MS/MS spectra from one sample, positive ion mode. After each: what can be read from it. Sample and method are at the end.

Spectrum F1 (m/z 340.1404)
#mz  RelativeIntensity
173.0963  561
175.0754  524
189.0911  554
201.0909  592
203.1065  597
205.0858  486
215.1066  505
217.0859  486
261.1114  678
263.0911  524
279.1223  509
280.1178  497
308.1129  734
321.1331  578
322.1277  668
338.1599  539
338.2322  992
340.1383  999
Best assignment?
Composition C16H22NO7+; not identified further. (p = 0.95). Retention time: 5.1 min.
Peak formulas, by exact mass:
340.1383 precursor
322.1277 C16H20NO6+ (loss of H2O)
308.1129 C15H18NO6+ (loss of CH4O)
280.1178 C14H18NO5+ (loss of C2H4O2)
279.1223 C15H19O5+ (loss of CH3NO2)
263.0911 C14H15O5+ (loss of C2H7NO2)
261.1114 C15H17O4+ (loss of CH5NO3)
217.0859 C13H13O3+
215.1066 C14H15O2+
205.0858 C12H13O3+
203.1065 C13H15O2+
201.0909 C13H13O2+
189.0911 C12H13O2+
175.0754 C11H11O2+
173.0963 C12H13O+

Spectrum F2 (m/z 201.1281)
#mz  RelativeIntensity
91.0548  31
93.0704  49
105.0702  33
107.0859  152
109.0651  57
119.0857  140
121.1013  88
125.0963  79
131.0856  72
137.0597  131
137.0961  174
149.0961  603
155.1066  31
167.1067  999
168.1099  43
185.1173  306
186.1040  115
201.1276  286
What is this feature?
Ion formula probably C14H17O+. This spectrum alone may not be enough to confirm it. Retention time: 5.1 min.

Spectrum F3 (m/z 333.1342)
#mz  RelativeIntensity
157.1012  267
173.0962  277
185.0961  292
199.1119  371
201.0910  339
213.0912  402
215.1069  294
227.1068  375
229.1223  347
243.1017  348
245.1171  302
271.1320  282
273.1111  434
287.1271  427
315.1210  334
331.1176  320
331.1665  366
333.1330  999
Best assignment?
Likely formula C18H20O6 ([M+H]+, ion C18H21O6+). (p = 0.85). Retention time: 5.1 min.
Peak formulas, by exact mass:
333.1330 precursor
287.1271 C17H19O4+ (loss of CH2O2)
271.1320 C17H19O3+ (loss of CH2O3)
245.1171 C15H17O3+ (loss of C3H4O3)
243.1017 C15H15O3+ (loss of C3H6O3)
229.1223 C15H17O2+
227.1068 C15H15O2+
215.1069 C14H15O2+
213.0912 C14H13O2+
201.0910 C13H13O2+
199.1119 C14H15O+
185.0961 C13H13O+
173.0962 C12H13O+
157.1012 C12H13+

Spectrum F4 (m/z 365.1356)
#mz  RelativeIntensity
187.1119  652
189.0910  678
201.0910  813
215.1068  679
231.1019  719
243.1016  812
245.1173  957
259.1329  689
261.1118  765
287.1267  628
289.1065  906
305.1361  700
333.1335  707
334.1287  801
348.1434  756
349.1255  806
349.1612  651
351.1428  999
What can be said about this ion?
Probably not a sample metabolite as such: calcium adduct ion, CaC11H28NO8Na+. A better scan would help confirm this. (p = 0.56). Retention time: 5.1 min.

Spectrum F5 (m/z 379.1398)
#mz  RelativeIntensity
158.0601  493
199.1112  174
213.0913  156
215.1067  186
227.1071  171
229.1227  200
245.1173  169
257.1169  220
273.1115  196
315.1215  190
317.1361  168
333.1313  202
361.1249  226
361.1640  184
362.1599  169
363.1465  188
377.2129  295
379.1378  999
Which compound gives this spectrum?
Ion formula probably C19H23O8+. (p = 0.85). Retention time: 5.1 min.
Peak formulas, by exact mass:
379.1378 precursor
273.1115 C16H17O4+
257.1169 C16H17O3+
245.1173 C15H17O3+
229.1227 C15H17O2+
227.1071 C15H15O2+
215.1067 C14H15O2+
213.0913 C14H13O2+
199.1112 C14H15O+

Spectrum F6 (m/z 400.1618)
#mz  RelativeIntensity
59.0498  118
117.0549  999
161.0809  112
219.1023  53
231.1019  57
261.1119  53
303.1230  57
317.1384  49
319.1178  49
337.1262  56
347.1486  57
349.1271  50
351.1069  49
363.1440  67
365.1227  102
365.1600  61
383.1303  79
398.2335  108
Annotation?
Ion formula probably C18H26NO9+. (p = 0.64). Retention time: 5.1 min.
Peak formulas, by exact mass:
365.1227 C18H21O8+ (loss of H2O + NH3)
351.1069 C17H19O8+ (loss of CH7NO)
319.1178 C17H19O6+ (loss of CH7NO3)
303.1230 C17H19O5+ (loss of CH7NO4)
261.1119 C15H17O4+
231.1019 C14H15O3+
219.1023 C13H15O3+
161.0809 C7H13O4+
117.0549 C5H9O3+
59.0498 C3H7O+

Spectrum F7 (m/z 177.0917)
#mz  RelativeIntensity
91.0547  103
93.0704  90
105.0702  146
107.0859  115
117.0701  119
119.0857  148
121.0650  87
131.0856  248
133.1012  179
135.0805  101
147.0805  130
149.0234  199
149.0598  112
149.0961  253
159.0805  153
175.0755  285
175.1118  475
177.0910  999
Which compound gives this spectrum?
Composition C11H13O2+; not identified further. (p = 0.99). Retention time: 5.1 min.
Peak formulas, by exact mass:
177.0910 precursor
159.0805 C11H11O+ (loss of H2O)
149.0961 C10H13O+ (loss of CO)
149.0598 C9H9O2+ (loss of C2H4)
147.0805 C10H11O+ (loss of CH2O)
135.0805 C9H11O+ (loss of C2H2O)
133.1012 C10H13+ (loss of CO2)
131.0856 C10H11+ (loss of CH2O2)
121.0650 C8H9O+ (loss of C3H4O)
119.0857 C9H11+ (loss of C2H2O2)
117.0701 C9H9+ (loss of C2H4O2)
107.0859 C8H11+ (loss of C3H2O2)
105.0702 C8H9+ (loss of C3H4O2)
93.0704 C7H9+ (loss of C4H4O2)
91.0547 C7H7+ (loss of C4H6O2)

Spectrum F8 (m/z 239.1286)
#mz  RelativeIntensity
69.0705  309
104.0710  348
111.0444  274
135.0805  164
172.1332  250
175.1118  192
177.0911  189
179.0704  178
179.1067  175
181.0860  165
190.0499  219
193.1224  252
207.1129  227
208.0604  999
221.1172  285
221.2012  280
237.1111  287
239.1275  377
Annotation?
Likely formula C13H18O4 ([M+H]+, ion C13H19O4+). (p = 0.97). Retention time: 5.1 min.
Peak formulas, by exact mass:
239.1275 precursor
221.1172 C13H17O3+ (loss of H2O)
193.1224 C12H17O2+ (loss of CH2O2)
181.0860 C10H13O3+ (loss of C3H6O)
179.1067 C11H15O2+ (loss of C2H4O2)
179.0704 C10H11O3+ (loss of C3H8O)
177.0911 C11H13O2+ (loss of C2H6O2)
175.1118 C12H15O+ (loss of CH2O2 + H2O)
135.0805 C9H11O+
111.0444 C6H7O2+
69.0705 C5H9+

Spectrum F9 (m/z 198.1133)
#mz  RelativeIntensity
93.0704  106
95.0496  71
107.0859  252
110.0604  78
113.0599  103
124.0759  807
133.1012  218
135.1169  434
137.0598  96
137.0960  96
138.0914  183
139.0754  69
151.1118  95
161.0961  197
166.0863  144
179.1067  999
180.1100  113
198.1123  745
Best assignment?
Likely formula C10H15NO3 ([M+H]+, ion C10H16NO3+). Retention time: 5.1 min.

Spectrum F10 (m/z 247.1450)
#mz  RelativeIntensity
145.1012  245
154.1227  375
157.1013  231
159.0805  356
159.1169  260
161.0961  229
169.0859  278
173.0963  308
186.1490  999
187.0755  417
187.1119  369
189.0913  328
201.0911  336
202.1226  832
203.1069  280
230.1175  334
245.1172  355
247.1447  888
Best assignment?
Composition C14H19N2O2+; not identified further. A better scan would help confirm this. (p = 0.97). Retention time: 5.2 min.
Peak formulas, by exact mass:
247.1447 precursor
230.1175 C14H16NO2+ (loss of NH3)
203.1069 C13H15O2+ (loss of CH4N2)
202.1226 C13H16NO+ (loss of CH3NO)
201.0911 C13H13O2+ (loss of CH6N2)
189.0913 C12H13O2+ (loss of C2H6N2)
187.1119 C13H15O+ (loss of CH4N2O)
187.0755 C12H11O2+ (loss of C2H8N2)
173.0963 C12H13O+ (loss of C2H6N2O)
161.0961 C11H13O+ (loss of C3H6N2O)
159.1169 C12H15+ (loss of C2H4N2O2)
159.0805 C11H11O+ (loss of C3H8N2O)
157.1013 C12H13+ (loss of C2H6N2O2)
154.1227 C9H16NO+ (loss of C5H3NO)
145.1012 C11H13+

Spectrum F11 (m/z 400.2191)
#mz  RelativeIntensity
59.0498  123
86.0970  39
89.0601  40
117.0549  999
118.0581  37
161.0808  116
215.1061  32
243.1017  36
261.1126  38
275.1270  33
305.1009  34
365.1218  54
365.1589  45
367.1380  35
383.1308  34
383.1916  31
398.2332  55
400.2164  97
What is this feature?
[M+NH4]+ of C16H30O10; best candidate, uncertain: COC(=O)COCCOCCOCCOCCOCCOCC(=O)OC. (p = 0.54). Retention time: 5.2 min.
Possible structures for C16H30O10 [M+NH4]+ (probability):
0.54 COC(=O)COCCOCCOCCOCCOCCOCC(=O)OC
0.46 none of these
Peak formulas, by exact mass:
400.2164 precursor
161.0808 C7H13O4+
117.0549 C5H9O3+
89.0601 C4H9O2+
59.0498 C3H7O+

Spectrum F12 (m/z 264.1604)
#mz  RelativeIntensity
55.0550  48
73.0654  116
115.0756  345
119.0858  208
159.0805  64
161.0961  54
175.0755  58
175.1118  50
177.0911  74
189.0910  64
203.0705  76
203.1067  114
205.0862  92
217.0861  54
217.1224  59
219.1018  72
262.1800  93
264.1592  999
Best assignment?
Likely formula C15H18O3 ([M+NH4]+, ion C15H22NO3+). (p = 0.82). Retention time: 5.2 min.
Peak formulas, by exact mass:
264.1592 precursor
219.1018 C13H15O3+ (loss of C2H7N)
217.1224 C14H17O2+ (loss of CH5NO)
205.0862 C12H13O3+ (loss of C3H9N)
203.1067 C13H15O2+ (loss of C2H7NO)
189.0910 C12H13O2+ (loss of C3H9NO)
177.0911 C11H13O2+ (loss of C4H9NO)
175.1118 C12H15O+ (loss of C3H7NO2)
175.0755 C11H11O2+ (loss of C4H11NO)
161.0961 C11H13O+
159.0805 C11H11O+
119.0858 C9H11+
115.0756 C6H11O2+
73.0654 C4H9O+
55.0550 C4H7+

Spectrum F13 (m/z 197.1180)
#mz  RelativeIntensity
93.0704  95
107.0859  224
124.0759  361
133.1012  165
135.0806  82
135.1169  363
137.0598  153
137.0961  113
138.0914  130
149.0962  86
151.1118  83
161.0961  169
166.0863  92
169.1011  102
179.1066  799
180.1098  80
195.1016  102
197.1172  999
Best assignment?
Likely Loliolide, CC1(C)CC(O)CC2(C)OC(=O)C=C12 or a close isomer (C11H16O3, [M+H]+). (p = 0.73). Retention time: 5.2 min.
Possible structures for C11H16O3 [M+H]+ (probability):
0.47 Loliolide, CC1(C)CC(O)CC2(C)OC(=O)C=C12
0.05 CCC=CC1=C(CC(C)O)C(=O)OC1 (in silico)
0.04 CC(C)(O)C1C2CC3OC(=O)C1C3C2
0.44 none of these
Peak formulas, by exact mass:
197.1172 precursor
179.1066 C11H15O2+ (loss of H2O)
161.0961 C11H13O+ (loss of 2 H2O)
151.1118 C10H15O+ (loss of CH2O2)
149.0962 C10H13O+ (loss of CH4O2)
137.0961 C9H13O+ (loss of C2H4O2)
137.0598 C8H9O2+ (loss of C3H8O)
135.1169 C10H15+ (loss of CH2O3)
135.0806 C9H11O+ (loss of C2H6O2)
133.1012 C10H13+ (loss of CH2O2 + H2O)
107.0859 C8H11+ (loss of C3H6O3)
93.0704 C7H9+

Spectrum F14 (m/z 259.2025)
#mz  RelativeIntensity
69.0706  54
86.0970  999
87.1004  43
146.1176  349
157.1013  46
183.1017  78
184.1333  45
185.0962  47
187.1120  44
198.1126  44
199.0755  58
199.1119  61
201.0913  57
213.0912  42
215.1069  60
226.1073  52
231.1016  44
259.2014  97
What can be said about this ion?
Likely formula C13H26N2O3 ([M+H]+, ion C13H27N2O3+). (p = 0.87). Retention time: 5.2 min.
Possible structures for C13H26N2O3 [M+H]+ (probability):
0.15 Leu-leu-ome, COC(=O)C(CC(C)C)NC(=O)C(N)CC(C)C
0.06 methyl 2-(3-isopentylureido)-3-methylpentanoate, CCC(C)C(NC(=O)NCCC(C)C)C(=O)OC
0.05 CCC(C)C(NC(=O)C(N)CC(C)C)C(=O)OC (in silico)
0.74 none of these
Peak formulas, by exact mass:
259.2014 precursor
184.1333 C10H18NO2+ (loss of C3H9NO)
146.1176 C7H16NO2+
86.0970 C5H12N+
69.0706 C5H9+

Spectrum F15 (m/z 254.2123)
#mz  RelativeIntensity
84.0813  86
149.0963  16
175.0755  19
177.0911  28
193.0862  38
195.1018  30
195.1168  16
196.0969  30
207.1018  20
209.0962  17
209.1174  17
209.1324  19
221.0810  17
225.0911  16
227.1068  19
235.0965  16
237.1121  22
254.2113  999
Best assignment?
Ion formula probably C15H28NO2+. Retention time: 5.2 min.

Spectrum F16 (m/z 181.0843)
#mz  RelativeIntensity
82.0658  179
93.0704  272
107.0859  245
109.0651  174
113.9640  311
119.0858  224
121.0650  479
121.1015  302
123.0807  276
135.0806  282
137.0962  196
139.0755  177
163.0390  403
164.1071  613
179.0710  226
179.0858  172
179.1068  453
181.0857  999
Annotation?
Fragments with one fitting formula: 119.0858 C9H11+, 109.0651 C7H9O+. Retention time: 5.2 min.

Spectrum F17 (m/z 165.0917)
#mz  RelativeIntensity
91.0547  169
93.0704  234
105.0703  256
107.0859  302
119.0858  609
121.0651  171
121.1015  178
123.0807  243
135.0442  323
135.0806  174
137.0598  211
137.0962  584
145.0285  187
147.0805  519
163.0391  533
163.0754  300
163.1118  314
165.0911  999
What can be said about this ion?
Tentatively Duroquinone, CC1=C(C)C(=O)C(C)=C(C)C1=O or a related isomer (C10H12O2, [M+H]+). (p = 0.51). Retention time: 5.2 min.
Possible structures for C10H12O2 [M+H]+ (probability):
0.30 Duroquinone, CC1=C(C)C(=O)C(C)=C(C)C1=O
0.70 none of these
Peak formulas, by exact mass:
165.0911 precursor
147.0805 C10H11O+ (loss of H2O)
137.0962 C9H13O+ (loss of CO)
137.0598 C8H9O2+ (loss of C2H4)
135.0806 C9H11O+ (loss of CH2O)
135.0442 C8H7O2+ (loss of C2H6)
123.0807 C8H11O+ (loss of C2H2O)
121.0651 C8H9O+ (loss of C2H4O)
119.0858 C9H11+ (loss of CH2O2)
107.0859 C8H11+ (loss of C2H2O2)
105.0703 C8H9+ (loss of C2H4O2)
93.0704 C7H9+ (loss of C3H4O2)
91.0547 C7H7+ (loss of C3H6O2)

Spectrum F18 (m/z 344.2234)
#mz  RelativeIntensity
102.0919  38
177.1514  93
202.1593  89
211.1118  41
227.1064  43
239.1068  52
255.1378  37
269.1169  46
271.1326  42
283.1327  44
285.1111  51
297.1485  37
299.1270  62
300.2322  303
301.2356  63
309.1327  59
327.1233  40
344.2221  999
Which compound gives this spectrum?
Ion formula probably C21H30NO3+. (p = 0.87). Retention time: 5.2 min.
Peak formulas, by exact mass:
344.2221 precursor
300.2322 C20H30NO+ (loss of CO2)
271.1326 C17H19O3+ (loss of C4H11N)
255.1378 C17H19O2+ (loss of C4H11NO)
227.1064 C15H15O2+
211.1118 C15H15O+
202.1593 C14H20N+
177.1514 C12H19N+•
102.0919 C5H12NO+

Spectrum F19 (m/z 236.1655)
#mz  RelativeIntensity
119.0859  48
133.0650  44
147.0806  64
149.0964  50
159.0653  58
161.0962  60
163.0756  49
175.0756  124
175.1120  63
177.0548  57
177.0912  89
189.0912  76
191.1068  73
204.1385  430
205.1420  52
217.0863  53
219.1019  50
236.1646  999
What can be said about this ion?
Likely formula C14H21NO2 ([M+H]+, ion C14H22NO2+). (p = 0.86). Retention time: 5.2 min.
Peak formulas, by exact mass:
236.1646 precursor
204.1385 C13H18NO+ (loss of CH4O)
191.1068 C12H15O2+ (loss of C2H7N)
177.0912 C11H13O2+ (loss of C3H9N)
175.1120 C12H15O+ (loss of C2H7NO)
163.0756 C10H11O2+ (loss of C4H11N)
161.0962 C11H13O+ (loss of C3H9NO)
149.0964 C10H13O+ (loss of C4H9NO)
147.0806 C10H11O+ (loss of C4H11NO)
133.0650 C9H9O+
119.0859 C9H11+

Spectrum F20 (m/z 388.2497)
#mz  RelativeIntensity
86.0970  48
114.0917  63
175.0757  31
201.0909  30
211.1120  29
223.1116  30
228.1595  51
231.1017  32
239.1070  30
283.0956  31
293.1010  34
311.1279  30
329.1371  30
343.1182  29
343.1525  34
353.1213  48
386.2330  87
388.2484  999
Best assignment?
Ion formula probably C23H34NO4+. Retention time: 5.2 min.

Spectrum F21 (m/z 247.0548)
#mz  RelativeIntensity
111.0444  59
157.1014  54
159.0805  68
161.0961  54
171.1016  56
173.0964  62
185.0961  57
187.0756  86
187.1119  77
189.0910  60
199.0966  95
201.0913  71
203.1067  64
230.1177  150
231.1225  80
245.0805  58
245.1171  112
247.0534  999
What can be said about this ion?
No annotation. Retention time: 5.2 min.

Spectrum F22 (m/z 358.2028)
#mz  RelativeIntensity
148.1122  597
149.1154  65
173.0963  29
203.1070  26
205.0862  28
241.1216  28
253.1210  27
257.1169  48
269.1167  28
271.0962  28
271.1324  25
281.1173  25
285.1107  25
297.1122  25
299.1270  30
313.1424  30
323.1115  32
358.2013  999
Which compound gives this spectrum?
Ion formula probably C21H28NO4+. (p = 0.83). Retention time: 5.3 min.
Peak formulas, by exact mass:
358.2013 precursor
313.1424 C19H21O4+ (loss of C2H7N)
299.1270 C18H19O4+ (loss of C3H9N)
281.1173 C18H17O3+ (loss of C3H11NO)
271.1324 C17H19O3+ (loss of C4H9NO)
271.0962 C16H15O4+ (loss of C5H13N)
269.1167 C17H17O3+ (loss of C4H11NO)
257.1169 C16H17O3+
241.1216 C16H17O2+
205.0862 C12H13O3+
203.1070 C13H15O2+
173.0963 C12H13O+
148.1122 C10H14N+

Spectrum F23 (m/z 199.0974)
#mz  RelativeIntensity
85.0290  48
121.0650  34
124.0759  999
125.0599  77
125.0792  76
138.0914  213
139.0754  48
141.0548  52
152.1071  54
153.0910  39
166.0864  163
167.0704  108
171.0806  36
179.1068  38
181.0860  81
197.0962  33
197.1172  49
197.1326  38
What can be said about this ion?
Likely formula C10H14O4 ([M+H]+, ion C10H15O4+). Much of the strong signal is not assigned to this ion. Retention time: 5.3 min.

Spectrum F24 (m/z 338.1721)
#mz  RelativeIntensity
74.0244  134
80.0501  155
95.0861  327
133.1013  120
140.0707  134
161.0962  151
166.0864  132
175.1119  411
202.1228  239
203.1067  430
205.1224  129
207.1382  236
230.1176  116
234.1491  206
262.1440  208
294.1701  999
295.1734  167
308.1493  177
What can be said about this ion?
Tentative formulas, best first: C16H24N3O5+ 0.45. Fragments with one fitting formula: 133.1013 C10H13+, 95.0861 C7H11+, 80.0501 C5H6N+, 74.0244 C2H4NO2+. Retention time: 5.3 min.

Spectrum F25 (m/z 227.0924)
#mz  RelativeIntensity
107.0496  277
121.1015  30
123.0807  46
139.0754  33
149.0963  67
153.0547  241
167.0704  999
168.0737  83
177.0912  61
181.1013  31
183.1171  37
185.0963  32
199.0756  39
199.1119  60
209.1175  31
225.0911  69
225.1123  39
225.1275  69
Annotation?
Likely formula C11H14O5 ([M+H]+, ion C11H15O5+). (p = 0.87). Retention time: 5.3 min.
Peak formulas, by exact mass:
167.0704 C9H11O3+ (loss of C2H4O2)
153.0547 C8H9O3+ (loss of C3H6O2)
149.0963 C10H13O+ (loss of CH2O4)
123.0807 C8H11O+
107.0496 C7H7O+

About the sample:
Listed for the study as a whole: Synechococcus, environmental samples
Mass spectrometer: Q Exactive HF-X
Preparation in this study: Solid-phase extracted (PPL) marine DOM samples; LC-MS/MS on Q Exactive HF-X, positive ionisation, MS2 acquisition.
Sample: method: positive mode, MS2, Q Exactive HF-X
Data set: DOM Interlab-LCMS 2021 - lab 18
